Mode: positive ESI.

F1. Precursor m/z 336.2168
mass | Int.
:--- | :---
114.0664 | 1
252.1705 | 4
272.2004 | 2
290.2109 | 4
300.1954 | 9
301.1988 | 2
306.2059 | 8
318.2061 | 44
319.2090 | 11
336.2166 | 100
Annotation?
C19H30NO4+; most likely C19H29NO4 as [M+H]+. No structure assigned. (p = 0.86). Retention 2.8 min.
Fragment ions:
  272.2004 C18H26NO+ (CH2O2 + H2O lost)
  290.2109 C18H28NO2+ (CH2O2 lost)
  300.1954 C19H26NO2+ (2 H2O lost)
  306.2059 C18H28NO3+ (CH2O lost)
  318.2061 C19H28NO3+ (H2O lost)
  336.2166 C19H30NO4+ (precursor)
Candidates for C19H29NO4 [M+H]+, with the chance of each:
  Cinnabaramide A, CCCCCCC1C(=O)NC2(C(O)C3C=CCCC3)C(=O)OC12C (0.28)
  none of these (0.72)

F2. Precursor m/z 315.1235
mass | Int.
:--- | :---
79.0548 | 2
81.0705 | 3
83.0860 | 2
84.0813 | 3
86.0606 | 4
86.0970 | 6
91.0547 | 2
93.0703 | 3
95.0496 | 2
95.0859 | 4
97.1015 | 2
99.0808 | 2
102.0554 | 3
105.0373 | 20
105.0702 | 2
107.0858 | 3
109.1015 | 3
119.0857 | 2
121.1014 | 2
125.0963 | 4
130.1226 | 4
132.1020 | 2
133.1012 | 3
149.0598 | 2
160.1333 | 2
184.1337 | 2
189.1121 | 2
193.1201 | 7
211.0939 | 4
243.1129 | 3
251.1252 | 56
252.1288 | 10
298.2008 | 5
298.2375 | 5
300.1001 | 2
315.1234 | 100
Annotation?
Small ions: 130.1226 C7H16NO+, 109.1015 C8H13+, 102.0554 C4H8NO2+, 95.0859 C7H11+, 93.0703 C7H9+, 86.0970 C5H12N+, 86.0606 C4H8NO+, 84.0813 C5H10N+, 81.0705 C6H9+. Formula: undetermined. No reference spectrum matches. Retention 2.9 min.

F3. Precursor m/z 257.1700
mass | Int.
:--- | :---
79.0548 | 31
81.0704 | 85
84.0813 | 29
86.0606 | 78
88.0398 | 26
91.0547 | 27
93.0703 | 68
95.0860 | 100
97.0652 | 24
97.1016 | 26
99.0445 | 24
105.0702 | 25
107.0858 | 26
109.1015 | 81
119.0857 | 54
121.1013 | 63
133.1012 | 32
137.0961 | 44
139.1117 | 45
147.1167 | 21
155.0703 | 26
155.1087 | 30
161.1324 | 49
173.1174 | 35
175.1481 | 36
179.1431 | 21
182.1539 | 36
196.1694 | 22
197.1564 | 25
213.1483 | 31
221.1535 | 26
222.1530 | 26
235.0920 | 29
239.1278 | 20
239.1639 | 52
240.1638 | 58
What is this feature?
Small ions: 139.1117 C9H15O+, 137.0961 C9H13O+, 109.1015 C8H13+, 107.0858 C8H11+, 97.1016 C7H13+, 97.0652 C6H9O+, 95.0860 C7H11+, 93.0703 C7H9+, 86.0606 C4H8NO+, 84.0813 C5H10N+, 81.0704 C6H9+, 79.0548 C6H7+. Possible markers: 84.0813 (lysine or pipecolate immonium). Formula: undetermined. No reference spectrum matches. Retention 2.9 min.

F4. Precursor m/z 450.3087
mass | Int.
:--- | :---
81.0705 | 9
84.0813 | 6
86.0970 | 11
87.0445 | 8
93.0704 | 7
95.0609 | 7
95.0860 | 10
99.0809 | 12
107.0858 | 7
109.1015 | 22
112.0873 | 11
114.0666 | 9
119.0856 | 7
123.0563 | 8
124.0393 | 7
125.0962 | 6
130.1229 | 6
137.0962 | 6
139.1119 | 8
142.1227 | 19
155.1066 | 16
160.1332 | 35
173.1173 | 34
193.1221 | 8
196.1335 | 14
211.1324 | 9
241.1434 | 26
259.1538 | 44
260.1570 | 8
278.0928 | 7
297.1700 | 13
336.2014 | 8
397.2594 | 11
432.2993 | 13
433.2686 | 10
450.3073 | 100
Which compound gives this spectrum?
Losses from the precursor: H2O to 432.2993. Small ions: 160.1332 C8H18NO2+, 155.1066 C9H15O2+, 142.1227 C8H16NO+, 139.1119 C9H15O+, 137.0962 C9H13O+, 130.1229 C7H16NO+, 124.0393 C6H6NO2+, 119.0856 C9H11+, 114.0666 C4H8N3O+, 112.0873 C5H10N3+, 109.1015 C8H13+, 107.0858 C8H11+, 99.0809 C6H11O+, 95.0860 C7H11+, 95.0609 C5H7N2+, 93.0704 C7H9+, 87.0445 C4H7O2+, 86.0970 C5H12N+, 84.0813 C5H10N+, 81.0705 C6H9+. Possible markers: 86.0970 (leucine or isoleucine immonium). Formula candidates: C23H40N5O4+, score 0.32. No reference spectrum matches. Retention 2.9 min.

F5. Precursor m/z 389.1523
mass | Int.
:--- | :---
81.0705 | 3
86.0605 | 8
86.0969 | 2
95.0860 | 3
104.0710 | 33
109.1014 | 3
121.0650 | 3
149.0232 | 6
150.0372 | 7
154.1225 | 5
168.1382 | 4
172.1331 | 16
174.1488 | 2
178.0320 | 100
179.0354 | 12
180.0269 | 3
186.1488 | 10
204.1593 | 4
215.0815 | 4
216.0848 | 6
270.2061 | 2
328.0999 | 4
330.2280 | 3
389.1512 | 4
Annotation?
Small ions: 104.0710 C4H10NO2+, 86.0605 C4H8NO+. Formula candidates: C20H25N2O4S+, score 0.22. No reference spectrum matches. Retention 3.1 min.

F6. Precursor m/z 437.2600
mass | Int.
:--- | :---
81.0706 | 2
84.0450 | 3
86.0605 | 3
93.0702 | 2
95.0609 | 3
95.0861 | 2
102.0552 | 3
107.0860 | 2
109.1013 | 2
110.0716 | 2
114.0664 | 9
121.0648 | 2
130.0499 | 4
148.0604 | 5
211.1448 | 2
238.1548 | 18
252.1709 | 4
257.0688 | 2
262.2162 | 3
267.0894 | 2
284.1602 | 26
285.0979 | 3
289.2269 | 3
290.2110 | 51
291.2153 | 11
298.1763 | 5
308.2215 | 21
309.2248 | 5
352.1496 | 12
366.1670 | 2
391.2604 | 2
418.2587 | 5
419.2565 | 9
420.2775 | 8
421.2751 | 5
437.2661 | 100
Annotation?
Small ions: 130.0499 C5H8NO3+, 114.0664 C4H8N3O+, 102.0552 C4H8NO2+, 95.0609 C5H7N2+, 86.0605 C4H8NO+, 84.0450 C4H6NO+. Formula: undetermined. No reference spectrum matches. Retention 3.0 min.

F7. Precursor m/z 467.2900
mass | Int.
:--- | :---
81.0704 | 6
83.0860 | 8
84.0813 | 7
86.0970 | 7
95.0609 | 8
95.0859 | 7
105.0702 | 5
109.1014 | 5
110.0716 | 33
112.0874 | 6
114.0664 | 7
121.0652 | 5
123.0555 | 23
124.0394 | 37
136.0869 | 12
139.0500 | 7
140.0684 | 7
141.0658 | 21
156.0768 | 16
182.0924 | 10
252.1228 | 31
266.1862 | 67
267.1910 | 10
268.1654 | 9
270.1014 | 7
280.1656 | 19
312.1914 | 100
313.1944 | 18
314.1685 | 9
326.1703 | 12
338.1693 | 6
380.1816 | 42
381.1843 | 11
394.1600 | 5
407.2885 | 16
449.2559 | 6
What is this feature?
Small ions: 156.0768 C6H10N3O2+, 141.0658 C6H9N2O2+, 139.0500 C6H7N2O2+, 136.0869 C7H10N3+, 124.0394 C6H6NO2+, 123.0555 C6H7N2O+, 121.0652 C8H9O+, 114.0664 C4H8N3O+, 112.0874 C5H10N3+, 110.0716 C5H8N3+, 109.1014 C8H13+, 105.0702 C8H9+, 95.0859 C7H11+, 95.0609 C5H7N2+, 86.0970 C5H12N+, 84.0813 C5H10N+, 83.0860 C6H11+, 81.0704 C6H9+. Possible markers: 110.0716 (histidine immonium). Formula: undetermined. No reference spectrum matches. Retention 3.1 min.

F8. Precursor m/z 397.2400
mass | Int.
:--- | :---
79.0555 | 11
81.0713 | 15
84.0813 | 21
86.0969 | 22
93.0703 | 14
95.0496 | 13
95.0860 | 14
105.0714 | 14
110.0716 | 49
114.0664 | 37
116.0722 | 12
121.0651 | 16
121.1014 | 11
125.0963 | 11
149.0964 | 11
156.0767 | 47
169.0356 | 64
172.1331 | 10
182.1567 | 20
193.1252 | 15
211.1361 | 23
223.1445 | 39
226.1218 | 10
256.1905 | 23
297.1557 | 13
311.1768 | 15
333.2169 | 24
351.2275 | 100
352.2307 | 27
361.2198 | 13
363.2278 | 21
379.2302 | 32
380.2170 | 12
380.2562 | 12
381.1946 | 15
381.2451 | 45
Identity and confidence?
Losses from the precursor: H2O to 379.2302, 2 H2O to 361.2198. Small ions: 156.0767 C6H10N3O2+, 149.0964 C10H13O+, 121.0651 C8H9O+, 114.0664 C4H8N3O+, 110.0716 C5H8N3+, 95.0860 C7H11+, 95.0496 C6H7O+, 93.0703 C7H9+, 86.0969 C5H12N+, 84.0813 C5H10N+. Possible markers: 110.0716 (histidine immonium), 86.0969 (leucine or isoleucine immonium), 84.0813 (lysine or pipecolate immonium). Formula: undetermined. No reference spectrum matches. Retention 2.7 min.

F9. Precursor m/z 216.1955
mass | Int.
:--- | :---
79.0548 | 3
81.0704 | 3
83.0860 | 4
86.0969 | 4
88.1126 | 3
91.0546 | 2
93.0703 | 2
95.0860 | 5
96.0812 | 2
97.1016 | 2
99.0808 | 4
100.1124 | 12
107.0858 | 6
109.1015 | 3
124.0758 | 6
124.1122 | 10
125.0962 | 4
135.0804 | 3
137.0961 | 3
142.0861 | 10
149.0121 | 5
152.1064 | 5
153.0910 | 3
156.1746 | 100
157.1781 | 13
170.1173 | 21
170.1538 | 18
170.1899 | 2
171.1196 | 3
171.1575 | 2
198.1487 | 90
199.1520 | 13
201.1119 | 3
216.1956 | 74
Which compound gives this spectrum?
C12H26NO2+; most likely C12H25NO2 as [M+H]+. No structure assigned. Retention 2.6 min.

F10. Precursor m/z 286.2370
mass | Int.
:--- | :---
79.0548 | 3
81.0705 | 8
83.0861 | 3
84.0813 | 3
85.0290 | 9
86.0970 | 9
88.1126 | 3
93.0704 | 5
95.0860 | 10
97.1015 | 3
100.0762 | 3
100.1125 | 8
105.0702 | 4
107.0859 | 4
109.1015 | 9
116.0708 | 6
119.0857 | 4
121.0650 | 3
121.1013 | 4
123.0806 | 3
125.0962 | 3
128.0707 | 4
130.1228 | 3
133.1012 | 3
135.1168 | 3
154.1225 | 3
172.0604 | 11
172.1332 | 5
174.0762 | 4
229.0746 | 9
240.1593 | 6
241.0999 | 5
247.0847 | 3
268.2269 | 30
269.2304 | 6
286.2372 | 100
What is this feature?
Tentative composition C16H32NO3+. (p = 0.61). Retention 3.0 min.
Fragment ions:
  79.0548 C6H7+
  81.0705 C6H9+
  83.0861 C6H11+
  84.0813 C5H10N+
  85.0290 C4H5O2+
  86.0970 C5H12N+
  88.1126 C5H14N+
  93.0704 C7H9+
  95.0860 C7H11+
  97.1015 C7H13+
  100.0762 C5H10NO+
  100.1125 C6H14N+
  105.0702 C8H9+
  107.0859 C8H11+
  109.1015 C8H13+
  116.0708 C5H10NO2+
  119.0857 C9H11+
  121.0650 C8H9O+
  123.0806 C8H11O+
  128.0707 C6H10NO2+
  130.1228 C7H16NO+
  154.1225 C9H16NO+
  172.1332 C9H18NO2+
  268.2269 C16H30NO2+ (H2O lost)
  286.2372 C16H32NO3+ (precursor)

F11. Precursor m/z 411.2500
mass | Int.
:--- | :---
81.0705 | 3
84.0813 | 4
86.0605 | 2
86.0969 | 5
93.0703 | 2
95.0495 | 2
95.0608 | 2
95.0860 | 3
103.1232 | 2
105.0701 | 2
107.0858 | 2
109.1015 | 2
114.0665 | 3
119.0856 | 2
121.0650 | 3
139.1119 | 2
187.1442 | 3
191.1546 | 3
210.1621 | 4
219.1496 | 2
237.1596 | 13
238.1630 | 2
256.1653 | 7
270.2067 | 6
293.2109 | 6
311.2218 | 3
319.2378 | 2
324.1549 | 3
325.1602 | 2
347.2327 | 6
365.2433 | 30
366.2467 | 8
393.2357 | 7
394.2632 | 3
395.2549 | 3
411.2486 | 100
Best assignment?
Formula candidates: C21H35N2O6+, score 0.63. The first would be C21H34N2O6 as [M+H]+. If C21H35N2O6+: fragment formulas: 365.2433 C20H33N2O4+, 347.2327 C20H31N2O3+, 319.2378 C19H31N2O2+, 311.2218 C18H31O4+, 293.2109 C18H29O3+, 270.2067 C15H28NO3+, 237.1596 C13H21N2O2+, 219.1496 C13H19N2O+, 191.1546 C12H19N2+, 187.1442 C9H19N2O2+, 139.1119 C9H15O+, 121.0650 C8H9O+, 119.0856 C9H11+, 109.1015 C8H13+, 107.0858 C8H11+, 105.0701 C8H9+, 103.1232 C5H15N2+, 95.0860 C7H11+, 95.0608 C5H7N2+, 95.0495 C6H7O+, 93.0703 C7H9+, 86.0969 C5H12N+, 86.0605 C4H8NO+, 84.0813 C5H10N+, 81.0705 C6H9+. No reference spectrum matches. Retention 2.9 min.

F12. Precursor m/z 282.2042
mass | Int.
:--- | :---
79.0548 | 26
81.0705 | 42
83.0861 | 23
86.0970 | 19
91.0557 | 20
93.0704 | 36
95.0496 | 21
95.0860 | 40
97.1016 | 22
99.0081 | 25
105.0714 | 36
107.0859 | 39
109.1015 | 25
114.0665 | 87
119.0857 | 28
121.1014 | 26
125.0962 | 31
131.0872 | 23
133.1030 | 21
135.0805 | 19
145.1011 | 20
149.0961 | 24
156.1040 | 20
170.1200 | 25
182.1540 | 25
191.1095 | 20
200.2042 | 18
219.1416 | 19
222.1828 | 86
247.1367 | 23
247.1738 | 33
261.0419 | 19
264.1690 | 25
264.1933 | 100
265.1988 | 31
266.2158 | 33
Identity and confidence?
Losses from the precursor: H2O to 264.1933, C2H4O2 to 222.1828. Small ions: 97.1016 C7H13+, 86.0970 C5H12N+, 83.0861 C6H11+, 81.0705 C6H9+, 79.0548 C6H7+. Possible markers: 86.0970 (leucine or isoleucine immonium). Formula: undetermined. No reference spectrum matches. Retention 2.9 min.

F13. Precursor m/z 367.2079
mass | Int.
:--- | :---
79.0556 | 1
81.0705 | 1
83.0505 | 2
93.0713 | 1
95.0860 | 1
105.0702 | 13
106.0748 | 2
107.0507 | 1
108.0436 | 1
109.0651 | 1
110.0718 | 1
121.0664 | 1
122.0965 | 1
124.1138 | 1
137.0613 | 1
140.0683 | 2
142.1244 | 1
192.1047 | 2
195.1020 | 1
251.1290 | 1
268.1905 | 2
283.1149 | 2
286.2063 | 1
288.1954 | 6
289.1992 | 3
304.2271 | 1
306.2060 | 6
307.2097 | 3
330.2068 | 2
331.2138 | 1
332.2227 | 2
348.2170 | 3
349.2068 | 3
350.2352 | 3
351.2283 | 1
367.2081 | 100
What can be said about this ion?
Tentative composition C21H29F2O3+. Retention 3.0 min.

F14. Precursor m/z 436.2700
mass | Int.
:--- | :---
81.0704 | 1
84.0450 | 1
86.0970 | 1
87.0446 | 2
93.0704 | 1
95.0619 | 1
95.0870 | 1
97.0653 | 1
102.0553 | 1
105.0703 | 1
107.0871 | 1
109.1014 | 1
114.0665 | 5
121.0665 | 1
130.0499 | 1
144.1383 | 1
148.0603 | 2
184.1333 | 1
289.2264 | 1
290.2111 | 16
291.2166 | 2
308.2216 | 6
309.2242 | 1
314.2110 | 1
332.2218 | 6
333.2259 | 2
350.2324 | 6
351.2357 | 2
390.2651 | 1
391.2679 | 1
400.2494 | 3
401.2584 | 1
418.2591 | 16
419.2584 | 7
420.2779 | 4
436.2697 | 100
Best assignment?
Losses from the precursor: H2O to 418.2591, 2 H2O to 400.2494. Small ions: 144.1383 C8H18NO+, 130.0499 C5H8NO3+, 114.0665 C4H8N3O+, 109.1014 C8H13+, 105.0703 C8H9+, 93.0704 C7H9+, 87.0446 C4H7O2+, 86.0970 C5H12N+, 84.0450 C4H6NO+, 81.0704 C6H9+. Formula: undetermined. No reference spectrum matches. Retention 3.0 min.

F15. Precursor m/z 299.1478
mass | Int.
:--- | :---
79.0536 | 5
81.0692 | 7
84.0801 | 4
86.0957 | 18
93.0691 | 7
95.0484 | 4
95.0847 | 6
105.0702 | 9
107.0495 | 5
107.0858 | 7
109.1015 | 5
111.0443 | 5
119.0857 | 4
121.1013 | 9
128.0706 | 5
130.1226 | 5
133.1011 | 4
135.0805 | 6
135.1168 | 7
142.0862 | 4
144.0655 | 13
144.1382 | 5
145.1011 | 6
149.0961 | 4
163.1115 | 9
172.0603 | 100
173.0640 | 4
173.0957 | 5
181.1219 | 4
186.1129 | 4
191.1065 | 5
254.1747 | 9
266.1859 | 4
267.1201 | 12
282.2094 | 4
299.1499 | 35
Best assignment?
Small ions: 145.1011 C11H13+, 135.0805 C9H11O+, 107.0858 C8H11+, 105.0702 C8H9+. Formula: undetermined. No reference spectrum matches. Retention 2.7 min.

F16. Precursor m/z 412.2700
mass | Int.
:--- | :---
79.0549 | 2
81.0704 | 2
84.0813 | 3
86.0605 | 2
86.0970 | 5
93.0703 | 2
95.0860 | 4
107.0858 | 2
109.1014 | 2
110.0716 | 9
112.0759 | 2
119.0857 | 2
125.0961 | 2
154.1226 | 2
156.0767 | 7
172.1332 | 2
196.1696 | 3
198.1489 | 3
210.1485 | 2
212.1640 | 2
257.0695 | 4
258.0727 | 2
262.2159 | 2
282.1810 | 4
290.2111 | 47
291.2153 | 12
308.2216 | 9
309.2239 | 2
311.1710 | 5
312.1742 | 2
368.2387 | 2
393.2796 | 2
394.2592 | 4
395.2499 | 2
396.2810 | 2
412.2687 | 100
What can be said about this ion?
Tentative composition C22H38NO6+. (p = 0.59). Retention 3.0 min.
Fragment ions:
  81.0704 C6H9+
  84.0813 C5H10N+
  86.0605 C4H8NO+
  86.0970 C5H12N+
  93.0703 C7H9+
  95.0860 C7H11+
  154.1226 C9H16NO+
  196.1696 C12H22NO+
  198.1489 C11H20NO2+
  262.2159 C17H28NO+
  290.2111 C18H28NO2+
  308.2216 C18H30NO3+
  394.2592 C22H36NO5+ (H2O lost)
  412.2687 C22H38NO6+ (precursor)

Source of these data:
Species named by the depositors: Homo sapiens
MS platform: Q Exactive
Preparation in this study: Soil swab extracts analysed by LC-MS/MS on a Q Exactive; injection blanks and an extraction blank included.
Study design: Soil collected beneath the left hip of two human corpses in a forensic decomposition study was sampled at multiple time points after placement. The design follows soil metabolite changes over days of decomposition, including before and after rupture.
Sample: material: soil beneath corpse left hip; health: post rupture; setting: pine forest; time: 18 days since placement; treatment: corpse decomposition
Study: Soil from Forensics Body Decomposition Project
